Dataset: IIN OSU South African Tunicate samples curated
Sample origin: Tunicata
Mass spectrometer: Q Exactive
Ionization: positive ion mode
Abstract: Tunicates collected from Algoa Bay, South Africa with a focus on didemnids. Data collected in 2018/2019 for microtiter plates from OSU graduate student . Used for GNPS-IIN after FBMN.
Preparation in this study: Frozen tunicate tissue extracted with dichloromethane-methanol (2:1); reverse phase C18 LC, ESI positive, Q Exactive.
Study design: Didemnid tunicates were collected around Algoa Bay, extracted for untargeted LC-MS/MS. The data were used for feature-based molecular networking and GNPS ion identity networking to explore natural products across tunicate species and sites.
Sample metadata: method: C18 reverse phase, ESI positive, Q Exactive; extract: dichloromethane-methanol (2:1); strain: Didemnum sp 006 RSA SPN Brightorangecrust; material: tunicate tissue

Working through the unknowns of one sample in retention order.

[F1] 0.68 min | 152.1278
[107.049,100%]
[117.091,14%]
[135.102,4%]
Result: C6H18NO3+; most likely C6H14O3 as [M+NH4]+. No structure assigned. Much of the strong signal is not assigned to this ion.

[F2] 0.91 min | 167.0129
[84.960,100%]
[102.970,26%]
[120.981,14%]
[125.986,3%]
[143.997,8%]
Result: Reads as inorganic or metal-containing ion.

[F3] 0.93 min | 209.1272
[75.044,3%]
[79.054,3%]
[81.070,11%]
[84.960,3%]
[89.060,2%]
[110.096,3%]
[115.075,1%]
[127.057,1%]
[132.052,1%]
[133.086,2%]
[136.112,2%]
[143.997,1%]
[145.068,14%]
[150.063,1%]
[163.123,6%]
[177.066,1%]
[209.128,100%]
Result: Ion formula probably C11H17N2O2+.
Peak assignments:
- 75.044 = C3H7O2+
- 79.054 = C6H7+
- 81.070 = C6H9+
- 110.096 = C7H12N+ (C4H5NO2 lost)
- 115.075 = C6H11O2+ (C5H6N2 lost)
- 136.112 = C9H14N+ (C2H3NO2 lost)
- 163.123 = C10H15N2+ (CH2O2 lost)
- 209.128 = C11H17N2O2+ (precursor)

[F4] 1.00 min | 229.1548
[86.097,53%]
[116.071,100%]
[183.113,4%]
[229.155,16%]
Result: [M+H]+ of C11H20N2O3; a weak lead is H-Ile-Pro-OH, CCC(C)C(N)C(=O)N1CCCC1C(=O)O or something close to it.
Peak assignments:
- 86.097 = C5H12N+
- 116.071 = C5H10NO2+
- 183.113 = C9H15N2O2+ (C2H6O lost)
- 229.155 = C11H21N2O3+ (precursor)
Possible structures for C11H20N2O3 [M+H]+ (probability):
- H-Ile-Pro-OH, CCC(C)C(N)C(=O)N1CCCC1C(=O)O 0.18
- Leucylproline, CC(C)CC(N)C(=O)N1CCCC1C(=O)O 0.14
- none of these 0.68

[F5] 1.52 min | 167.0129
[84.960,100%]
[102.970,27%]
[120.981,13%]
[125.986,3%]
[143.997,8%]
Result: Reads as inorganic or metal-containing ion.

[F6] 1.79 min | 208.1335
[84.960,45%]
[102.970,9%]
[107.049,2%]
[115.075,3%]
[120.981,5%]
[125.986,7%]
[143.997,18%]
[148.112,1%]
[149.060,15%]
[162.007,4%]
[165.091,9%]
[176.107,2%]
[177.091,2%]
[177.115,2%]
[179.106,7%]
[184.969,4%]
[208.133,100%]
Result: The ion is C12H18NO2+.

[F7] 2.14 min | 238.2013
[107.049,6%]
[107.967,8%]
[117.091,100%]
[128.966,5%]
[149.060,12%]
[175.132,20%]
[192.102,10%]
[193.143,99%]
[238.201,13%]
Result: Ion formula probably C11H28NO4+.
Peak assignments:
- 117.091 = C6H13O2+
- 175.132 = C9H19O3+ (C2H9NO lost)
- 193.143 = C9H21O4+ (C2H7N lost)
- 238.201 = C11H28NO4+ (precursor)
Possible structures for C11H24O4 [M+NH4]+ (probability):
- 1-[1-(1-ethoxypropan-2-yloxy)propan-2-yloxy]propan-2-ol, CCOCC(C)OCC(C)OCC(C)O 0.13
- 3-[3-(3-ethoxypropoxy)propoxy]propan-1-ol, CCOCCCOCCCOCCCO 0.05
- none of these 0.82

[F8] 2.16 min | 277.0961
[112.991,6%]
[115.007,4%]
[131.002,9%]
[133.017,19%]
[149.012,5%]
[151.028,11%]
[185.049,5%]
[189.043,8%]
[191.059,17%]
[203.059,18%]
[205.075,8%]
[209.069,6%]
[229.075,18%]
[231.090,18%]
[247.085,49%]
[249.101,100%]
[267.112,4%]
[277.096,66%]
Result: Probably not a sample metabolite as such: calcium adduct ion, CaC10H21O6+.

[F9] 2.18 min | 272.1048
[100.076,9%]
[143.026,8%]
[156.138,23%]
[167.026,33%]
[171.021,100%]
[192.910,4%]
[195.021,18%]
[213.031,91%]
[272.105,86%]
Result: Ion formula probably C13H19ClNO3+.
Peak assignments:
- 100.076 = C5H10NO+
- 143.026 = C7H8ClO+
- 156.138 = C9H18NO+
- 167.026 = C9H8ClO+
- 171.021 = C8H8ClO2+
- 195.021 = C10H8ClO2+ (C3H11NO lost)
- 213.031 = C10H10ClO3+ (C3H9N lost)
- 272.105 = C13H19ClNO3+ (precursor)
Possible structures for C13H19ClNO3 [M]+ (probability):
- COc1ccc(CC(C(=O)O)[N+](C)(C)C)cc1Cl (in silico) 0.16
- none of these 0.84

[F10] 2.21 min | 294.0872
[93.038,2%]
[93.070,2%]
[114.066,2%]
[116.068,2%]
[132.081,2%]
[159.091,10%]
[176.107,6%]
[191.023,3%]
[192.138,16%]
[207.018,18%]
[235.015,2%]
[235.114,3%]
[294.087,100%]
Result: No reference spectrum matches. Ranked ion formulas (unconfirmed): C12H18NNaO4P+, score 0.15. By mass alone: 132.081 C9H10N+, 114.066 C4H8N3O+, 93.070 C7H9+.

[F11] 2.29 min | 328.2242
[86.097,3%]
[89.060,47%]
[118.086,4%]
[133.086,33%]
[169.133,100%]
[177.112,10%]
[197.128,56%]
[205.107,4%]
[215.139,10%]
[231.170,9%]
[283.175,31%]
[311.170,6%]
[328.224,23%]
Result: Ion formula probably C16H30N3O4+.
Peak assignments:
- 169.133 = C9H17N2O+
- 197.128 = C10H17N2O2+
- 215.139 = C10H19N2O3+
- 231.170 = C11H23N2O3+ (C5H7NO lost)
- 328.224 = C16H30N3O4+ (precursor)

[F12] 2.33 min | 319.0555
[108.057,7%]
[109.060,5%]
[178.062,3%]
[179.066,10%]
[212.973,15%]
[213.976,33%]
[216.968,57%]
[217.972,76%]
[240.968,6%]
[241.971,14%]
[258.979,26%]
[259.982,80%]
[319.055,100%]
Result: Reads as inorganic or metal-containing ion.

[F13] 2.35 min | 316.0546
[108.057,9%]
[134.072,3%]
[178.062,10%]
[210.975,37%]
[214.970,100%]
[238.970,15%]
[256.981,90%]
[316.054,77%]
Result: Ion formula probably C13H19BrNO3+.
Peak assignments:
- 178.062 = C10H10O3+•
- 210.975 = C9H8BrO+
- 214.970 = C8H8BrO2+
- 238.970 = C10H8BrO2+ (C3H11NO lost)
- 256.981 = C10H10BrO3+ (C3H9N lost)
- 316.054 = C13H19BrNO3+ (precursor)

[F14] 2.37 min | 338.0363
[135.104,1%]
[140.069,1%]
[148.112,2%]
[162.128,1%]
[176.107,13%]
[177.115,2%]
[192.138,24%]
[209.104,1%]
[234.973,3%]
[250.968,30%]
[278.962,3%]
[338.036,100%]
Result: Ion formula probably C13H18BrNNaO3+. Another ion of the same compound would help confirm this.
Peak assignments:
- 148.112 = C10H14N+
- 176.107 = C11H14NO+
- 192.138 = C12H18NO+
- 234.973 = C9H9BrNaO+
- 250.968 = C9H9BrNaO2+ (C4H9NO lost)
- 278.962 = C10H9BrNaO3+ (C3H9N lost)
- 338.036 = C13H18BrNNaO3+ (precursor)

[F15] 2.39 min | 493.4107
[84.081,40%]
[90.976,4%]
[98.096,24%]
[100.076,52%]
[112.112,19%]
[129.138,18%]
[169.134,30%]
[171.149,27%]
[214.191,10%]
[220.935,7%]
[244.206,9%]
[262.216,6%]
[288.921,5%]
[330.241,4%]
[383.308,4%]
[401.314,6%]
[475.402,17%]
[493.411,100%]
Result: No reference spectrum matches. Ranked ion formulas (unconfirmed): C28H53N4O3+, score 0.44. By mass alone: 129.138 C7H17N2+, 112.112 C7H14N+, 98.096 C6H12N+, 84.081 C5H10N+. Possible markers: 84.081 (lysine or pipecolate immonium).

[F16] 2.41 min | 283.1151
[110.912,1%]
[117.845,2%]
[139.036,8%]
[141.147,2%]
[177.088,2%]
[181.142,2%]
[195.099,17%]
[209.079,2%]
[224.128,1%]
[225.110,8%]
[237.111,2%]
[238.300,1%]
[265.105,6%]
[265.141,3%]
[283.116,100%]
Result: C12H20NaO6+; most likely C12H20O6 as [M+Na]+. No structure assigned.
Peak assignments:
- 139.036 = C5H8NaO3+
- 177.088 = C9H14NaO2+
- 195.099 = C9H16NaO3+ (C3H4O3 lost)
- 209.079 = C9H14NaO4+ (C3H6O2 lost)
- 225.110 = C10H18NaO4+ (C2H2O2 lost)
- 237.111 = C11H18NaO4+ (CH2O2 lost)
- 265.105 = C12H18NaO5+ (H2O lost)
- 283.116 = C12H20NaO6+ (precursor)

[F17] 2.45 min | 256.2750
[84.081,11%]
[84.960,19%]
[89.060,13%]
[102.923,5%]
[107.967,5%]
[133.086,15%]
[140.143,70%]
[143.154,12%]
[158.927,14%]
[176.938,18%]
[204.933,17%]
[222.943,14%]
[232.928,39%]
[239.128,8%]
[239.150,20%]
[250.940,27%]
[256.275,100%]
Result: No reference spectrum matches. Formula: undetermined. By mass alone: 143.154 C8H19N2+, 140.143 C9H18N+, 84.081 C5H10N+. Possible markers: 84.081 (lysine or pipecolate immonium).

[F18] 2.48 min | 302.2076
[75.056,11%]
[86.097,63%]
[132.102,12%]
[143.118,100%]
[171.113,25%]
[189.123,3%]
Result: [M+H]+ of C14H27N3O4; a weak lead is Gly-Leu-Ile, CCC(C)C(NC(=O)C(CC(C)C)NC(=O)CN)C(=O)O or something close to it.
Peak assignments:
- 75.056 = C2H7N2O+
- 86.097 = C5H12N+
- 132.102 = C6H14NO2+
- 143.118 = C7H15N2O+
- 171.113 = C8H15N2O2+
Possible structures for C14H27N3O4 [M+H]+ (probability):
- Gly-Ile-Ile, CCC(C)C(NC(=O)C(NC(=O)CN)C(C)CC)C(=O)O 0.17
- Gly-Leu-Ile, CCC(C)C(NC(=O)C(CC(C)C)NC(=O)CN)C(=O)O 0.05
- Gly-Ile-Leu, CCC(C)C(NC(=O)CN)C(=O)NC(CC(C)C)C(=O)O 0.04
- none of these 0.74

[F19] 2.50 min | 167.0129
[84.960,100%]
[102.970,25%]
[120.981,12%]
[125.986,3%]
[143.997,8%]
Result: Reads as inorganic or metal-containing ion.

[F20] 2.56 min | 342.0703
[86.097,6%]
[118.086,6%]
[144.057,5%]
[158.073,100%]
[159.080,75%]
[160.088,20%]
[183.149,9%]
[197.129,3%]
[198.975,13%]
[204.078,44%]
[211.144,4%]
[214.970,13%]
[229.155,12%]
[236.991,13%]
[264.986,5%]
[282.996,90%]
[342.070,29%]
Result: Ion formula probably C15H21BrNO3+.
Peak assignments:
- 86.097 = C5H12N+
- 118.086 = C5H12NO2+
- 158.073 = C11H10O+•
- 159.080 = C11H11O+
- 160.088 = C11H12O+•
- 198.975 = C8H8BrO+
- 204.078 = C12H12O3+•
- 214.970 = C8H8BrO2+
- 236.991 = C11H10BrO+
- 264.986 = C12H10BrO2+ (C3H11NO lost)
- 282.996 = C12H12BrO3+ (C3H9N lost)
- 342.070 = C15H21BrNO3+ (precursor)

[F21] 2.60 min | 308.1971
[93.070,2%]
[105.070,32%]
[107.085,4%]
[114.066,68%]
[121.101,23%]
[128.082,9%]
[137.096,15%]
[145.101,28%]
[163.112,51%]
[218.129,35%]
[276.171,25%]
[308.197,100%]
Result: Ion formula probably C16H26N3O3+.
Peak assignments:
- 105.070 = C8H9+
- 107.085 = C8H11+
- 114.066 = C4H8N3O+
- 121.101 = C9H13+
- 128.082 = C5H10N3O+
- 137.096 = C9H13O+
- 145.101 = C11H13+
- 163.112 = C11H15O+
- 218.129 = C12H16N3O+ (C4H10O2 lost)
- 276.171 = C15H22N3O2+ (CH4O lost)
- 308.197 = C16H26N3O3+ (precursor)

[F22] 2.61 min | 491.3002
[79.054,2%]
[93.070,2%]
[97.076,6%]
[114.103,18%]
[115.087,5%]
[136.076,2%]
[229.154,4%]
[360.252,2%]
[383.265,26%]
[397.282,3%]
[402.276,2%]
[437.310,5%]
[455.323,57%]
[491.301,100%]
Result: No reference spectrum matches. Formula: undetermined. Losses from the precursor: HCl to 455.323. By mass alone: 115.087 C5H11N2O+, 97.076 C5H9N2+.

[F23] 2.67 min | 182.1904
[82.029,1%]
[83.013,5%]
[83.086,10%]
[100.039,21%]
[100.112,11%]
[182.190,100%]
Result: The ion is C12H24N+.

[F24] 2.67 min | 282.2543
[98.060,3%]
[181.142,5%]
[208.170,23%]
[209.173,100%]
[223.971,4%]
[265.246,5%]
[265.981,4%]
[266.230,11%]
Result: Ion formula probably C16H32N3O+. A better scan would help confirm this. Much of the strong signal is not assigned to this ion.

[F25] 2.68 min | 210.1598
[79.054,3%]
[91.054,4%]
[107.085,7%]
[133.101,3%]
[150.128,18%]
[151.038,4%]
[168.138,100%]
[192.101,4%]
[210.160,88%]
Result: C11H20N3O+; most likely C11H19N3O as [M+H]+. No structure assigned.
Peak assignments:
- 107.085 = C8H11+
- 150.128 = C10H16N+ (CH4N2O lost)
- 168.138 = C10H18NO+ (CH2N2 lost)
- 210.160 = C11H20N3O+ (precursor)
